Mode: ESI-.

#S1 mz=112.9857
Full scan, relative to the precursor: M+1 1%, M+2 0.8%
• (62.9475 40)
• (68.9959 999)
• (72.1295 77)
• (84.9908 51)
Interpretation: Likely Trifluoroacetic acid, O=C(O)C(F)(F)F (C2HF3O2, [M-H]-). Observed at 15.3 min. Collision energy 37.
Possible structures for C2HF3O2 [M-H]- (probability): Trifluoroacetic acid, O=C(O)C(F)(F)F, p=80%; not listed, p=20%
Peak assignments: 68.9959 CF3- (CO2 lost); 84.9908 CF3O- (CO lost)

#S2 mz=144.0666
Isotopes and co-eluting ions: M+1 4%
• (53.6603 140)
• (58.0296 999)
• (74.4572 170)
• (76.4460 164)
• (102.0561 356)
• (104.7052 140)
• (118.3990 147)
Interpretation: [M-H]- of C6H11NO3; best candidate, uncertain: 4-acetamidobutanoate, CC(=O)NCCCC(=O)O. Likely class: Carboxylic acids and derivatives. Observed at 15.3 min. Collision energy 37.
Possible structures for C6H11NO3 [M-H]- (probability): 4-acetamidobutanoate, CC(=O)NCCCC(=O)O, p=69%; 2-acetamidobutanoic acid, CCC(NC(C)=O)C(=O)O, p=3%; 3-acetamidobutanoic acid, CC(=O)NC(C)CC(=O)O, p=3%; not listed, p=25%
Peak assignments: 58.0296 C2H4NO- (C4H6O2 lost); 102.0561 C4H8NO2- (C2H2O lost)

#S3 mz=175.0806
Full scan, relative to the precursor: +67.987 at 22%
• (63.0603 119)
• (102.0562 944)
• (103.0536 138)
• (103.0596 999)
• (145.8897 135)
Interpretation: C8H15O2S-; most likely C8H16O2S as [M-H]-. No structure assigned. Much of the strong signal is not assigned to this ion. Observed at 15.3 min. Collision energy 37.

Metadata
Organism or sample type: Mus musculus
MS platform: Thermo Q Exactive Plus Orbitrap
Run details: time: 60 min after glutamine; material: primary hepatocytes; treatment: 5 mM glutamine resupply after glutamine-free medium; genotype: wild type; chromatography: Other; HILICpak VT50 2D column (150 mm x 2.0 mm, 5 µm particle size, Shodex, Japan)
Data set: GLS2KO vs WT mouse hepatocytes
